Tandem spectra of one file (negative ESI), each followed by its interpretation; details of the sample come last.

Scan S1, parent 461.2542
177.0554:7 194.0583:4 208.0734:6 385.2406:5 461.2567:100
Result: Tentative composition C26H37O7-.
Fragment ions: 461.2567 C26H37O7- (precursor); 208.0734 C11H12O4-•; 194.0583 C10H10O4-•; 177.0554 C10H9O3-
Possible structures for C26H38O7 [M-H]- (probability): COC(=O)C1C(=O)C(C)=C2OC3(CC2=CC1C)C(C)CCC(C(C)(C)O)C3(C)CCC(=O)O: 0.04; COC(=O)C1=C(C)C2(C)CC3(OC2=C(C)C1=O)C(C)CCC(C(C)(C)O)C3(C)CCC(=O)O (in silico): 0.04; COC(=O)C1=C(C)C2(C)CC3C(C)(CCC(C(C)(C)O)C3(C)CCC(=O)O)OC2=C(C)C1=O (in silico): 0.04; other: 0.88

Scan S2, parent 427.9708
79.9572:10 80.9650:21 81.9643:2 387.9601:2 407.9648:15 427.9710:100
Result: Likely inorganic or metal-containing ion.

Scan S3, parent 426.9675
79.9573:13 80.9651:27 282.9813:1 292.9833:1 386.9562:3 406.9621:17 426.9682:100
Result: Likely inorganic or metal-containing ion.
